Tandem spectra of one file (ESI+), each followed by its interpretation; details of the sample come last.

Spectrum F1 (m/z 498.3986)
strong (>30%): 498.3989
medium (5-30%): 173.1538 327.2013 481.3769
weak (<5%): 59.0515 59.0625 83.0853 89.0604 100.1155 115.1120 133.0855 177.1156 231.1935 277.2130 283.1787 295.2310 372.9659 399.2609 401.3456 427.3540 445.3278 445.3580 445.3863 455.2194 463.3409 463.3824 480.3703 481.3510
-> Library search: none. No formula scored well. Fragments with one fitting formula: 115.1120 C7H15O+, 89.0604 C4H9O2+, 83.0853 C6H11+. Elutes at 1.2 min.

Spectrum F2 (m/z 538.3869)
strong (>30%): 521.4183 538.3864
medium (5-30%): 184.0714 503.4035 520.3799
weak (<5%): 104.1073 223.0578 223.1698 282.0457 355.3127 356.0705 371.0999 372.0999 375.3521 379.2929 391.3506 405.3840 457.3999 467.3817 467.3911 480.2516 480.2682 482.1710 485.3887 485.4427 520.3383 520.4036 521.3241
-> Ion formula probably C27H57NO7P+. This spectrum alone may not be enough to confirm it. Elutes at 3.0 min.

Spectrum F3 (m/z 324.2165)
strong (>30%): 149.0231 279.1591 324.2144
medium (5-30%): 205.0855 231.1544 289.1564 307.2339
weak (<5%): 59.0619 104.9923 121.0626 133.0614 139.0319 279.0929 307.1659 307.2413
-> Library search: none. Tentative formulas, best first: C18H30NO4+, score 0.10. Neutral losses: C2H7N to 279.1591. Elutes at 1.3 min.

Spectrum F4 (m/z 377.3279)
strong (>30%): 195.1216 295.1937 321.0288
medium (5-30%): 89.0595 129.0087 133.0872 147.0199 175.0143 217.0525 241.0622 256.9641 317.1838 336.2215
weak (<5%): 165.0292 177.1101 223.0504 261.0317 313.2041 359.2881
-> Ion formula probably C21H45O5+. This scan alone may not settle the call. Elutes at 2.2 min.

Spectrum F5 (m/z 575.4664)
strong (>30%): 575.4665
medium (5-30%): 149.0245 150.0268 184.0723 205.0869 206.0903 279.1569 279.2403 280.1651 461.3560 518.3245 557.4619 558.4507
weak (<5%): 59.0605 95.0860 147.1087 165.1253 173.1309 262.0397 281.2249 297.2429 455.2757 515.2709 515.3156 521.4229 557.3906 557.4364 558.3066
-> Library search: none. No formula scored well. Fragments with one fitting formula: 95.0860 C7H11+, 59.0605 C2H7N2+. Elutes at 1.6 min.

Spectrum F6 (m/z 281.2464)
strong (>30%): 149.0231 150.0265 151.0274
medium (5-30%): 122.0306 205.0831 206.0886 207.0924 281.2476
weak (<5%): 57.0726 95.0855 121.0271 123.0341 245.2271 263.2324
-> Ion formula probably C18H33O2+. This spectrum alone may not be enough to confirm it. Much of the strong signal is not assigned to this ion. Elutes at 2.9 min.

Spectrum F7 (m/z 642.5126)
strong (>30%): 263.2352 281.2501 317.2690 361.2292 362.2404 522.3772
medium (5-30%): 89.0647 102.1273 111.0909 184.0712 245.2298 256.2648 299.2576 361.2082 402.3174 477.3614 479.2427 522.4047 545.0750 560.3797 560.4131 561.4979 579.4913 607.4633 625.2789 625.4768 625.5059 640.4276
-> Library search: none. No formula scored well. Fragments with one fitting formula: 111.0909 C6H11N2+, 102.1273 C6H16N+. Elutes at 2.9 min.

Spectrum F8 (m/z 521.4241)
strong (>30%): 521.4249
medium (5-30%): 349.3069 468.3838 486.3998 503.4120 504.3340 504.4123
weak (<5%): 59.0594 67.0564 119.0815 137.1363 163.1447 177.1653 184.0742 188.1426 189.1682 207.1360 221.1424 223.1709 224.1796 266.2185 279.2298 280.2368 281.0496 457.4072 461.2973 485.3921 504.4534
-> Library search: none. No formula scored well. Neutral losses: H2O to 503.4120. Fragments with one fitting formula: 59.0594 C2H7N2+. Elutes at 3.0 min.

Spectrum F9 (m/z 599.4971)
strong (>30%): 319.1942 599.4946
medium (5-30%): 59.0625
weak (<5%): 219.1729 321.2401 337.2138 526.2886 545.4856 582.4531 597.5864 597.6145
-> Ion formula probably C34H67N2O6+. This ion alone may not settle the call. Elutes at 1.9 min.

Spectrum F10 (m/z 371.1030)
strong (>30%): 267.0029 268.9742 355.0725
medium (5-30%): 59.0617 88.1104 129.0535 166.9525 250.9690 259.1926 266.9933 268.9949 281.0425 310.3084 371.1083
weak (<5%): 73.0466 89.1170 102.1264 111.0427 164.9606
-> Reads as siloxane background ion. Confidence 0.95. Elutes at 3.0 min.

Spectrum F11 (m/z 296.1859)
strong (>30%): 149.0229 [C8H5O3+ (C8H21NO lost)]
medium (5-30%): 205.0854 279.1592 [C16H23O4+ (NH3 lost)]
weak (<5%): 121.0284
-> Likely Dibutyl phthalate, CCCCOC(=O)c1ccccc1C(=O)OCCCC or a close isomer (C16H22O4, [M+NH4]+). Confidence 0.90. Elutes at 2.9 min.
Structure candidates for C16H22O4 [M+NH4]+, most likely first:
45% Dibutyl phthalate, CCCCOC(=O)c1ccccc1C(=O)OCCCC
3% Diisobutyl phthalate, CC(C)COC(=O)c1ccccc1C(=O)OCC(C)C
52% none of these

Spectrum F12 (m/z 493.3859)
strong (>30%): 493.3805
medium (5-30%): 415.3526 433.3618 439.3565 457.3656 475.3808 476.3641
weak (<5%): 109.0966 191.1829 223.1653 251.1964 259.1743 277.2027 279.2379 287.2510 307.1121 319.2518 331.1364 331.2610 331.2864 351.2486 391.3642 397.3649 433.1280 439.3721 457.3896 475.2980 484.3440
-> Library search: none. No formula scored well. Neutral losses: 2 H2O to 457.3656, C2H4O2 to 433.3618. Elutes at 1.6 min.

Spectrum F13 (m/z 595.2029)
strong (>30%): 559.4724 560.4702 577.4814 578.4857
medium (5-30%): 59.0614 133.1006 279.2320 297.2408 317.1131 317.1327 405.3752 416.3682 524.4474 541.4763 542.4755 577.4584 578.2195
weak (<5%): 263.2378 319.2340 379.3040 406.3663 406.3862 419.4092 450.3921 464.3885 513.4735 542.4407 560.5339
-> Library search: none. No formula scored well. Fragments with one fitting formula: 133.1006 C10H13+, 59.0614 C2H7N2+. Elutes at 3.1 min.

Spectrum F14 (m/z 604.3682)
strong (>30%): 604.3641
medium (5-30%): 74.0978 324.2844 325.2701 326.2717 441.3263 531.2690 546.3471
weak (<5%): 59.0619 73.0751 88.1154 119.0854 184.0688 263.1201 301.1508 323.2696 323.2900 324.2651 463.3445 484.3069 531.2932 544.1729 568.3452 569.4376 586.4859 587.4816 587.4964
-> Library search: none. No formula scored well. Neutral losses: 2 H2O to 568.3452. Fragments with one fitting formula: 119.0854 C9H11+. Elutes at 2.8 min.

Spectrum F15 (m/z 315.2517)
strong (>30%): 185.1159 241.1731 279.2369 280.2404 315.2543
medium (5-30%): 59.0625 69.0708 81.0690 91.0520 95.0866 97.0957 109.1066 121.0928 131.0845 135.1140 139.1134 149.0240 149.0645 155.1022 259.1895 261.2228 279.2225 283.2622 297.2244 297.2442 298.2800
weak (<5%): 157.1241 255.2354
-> Ion formula probably C18H35O4+. This scan alone may not settle the call. Elutes at 2.4 min.

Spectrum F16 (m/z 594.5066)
strong (>30%): 559.4692 [C36H63O4+ (H2O + NH3 lost)] 577.4833 [C36H65O5+ (NH3 lost)]
medium (5-30%): 279.2288 391.3535 405.3769 523.4495 [C36H59O2+ (H9NO3 lost)] 541.4612 [C36H61O3+ (2 H2O + NH3 lost)] 594.5074 [C36H68NO5+ precursor]
weak (<5%): 433.3600 435.3475 447.3528 477.4019
-> Ion C36H68NO5+, likely [M+NH4]+ of C36H64O5; structure open. Confidence 0.87. Elutes at 3.1 min.

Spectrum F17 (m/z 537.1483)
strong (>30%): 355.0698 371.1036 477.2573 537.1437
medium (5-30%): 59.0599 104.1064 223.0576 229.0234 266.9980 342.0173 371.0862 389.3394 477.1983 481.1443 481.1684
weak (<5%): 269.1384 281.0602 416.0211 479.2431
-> Reads as siloxane background ion. Confidence 0.95. Elutes at 3.0 min.

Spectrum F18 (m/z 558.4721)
strong (>30%): 281.2479 [C18H33O2+] 299.2578 [C18H35O3+] 317.2663 523.4368 [C32H59O5+ (H2O + NH3 lost)] 541.4447 [C32H61O6+ (NH3 lost)] 558.4686 [C32H64NO6+ precursor]
medium (5-30%): 189.1655 207.1738 [C14H23O+] 225.1848 [C14H25O2+] 245.2289 263.2370 [C18H31O+] 487.4182 505.4284
weak (<5%): 123.1160 127.1103 133.1008 161.1324 165.1612 175.1474 179.1428 199.1723 261.2087 413.1909 459.4138
-> Ion formula probably C32H64NO6+. Confidence 0.89. Elutes at 1.8 min.

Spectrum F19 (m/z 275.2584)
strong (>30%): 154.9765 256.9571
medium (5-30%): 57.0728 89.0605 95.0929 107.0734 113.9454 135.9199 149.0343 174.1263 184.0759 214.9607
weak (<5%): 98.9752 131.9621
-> Ion formula probably C16H35O3+. This spectrum alone may not be enough to confirm it. Elutes at 2.0 min.

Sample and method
This injection: method: positive mode QTOF; run type: pooled QC
Title: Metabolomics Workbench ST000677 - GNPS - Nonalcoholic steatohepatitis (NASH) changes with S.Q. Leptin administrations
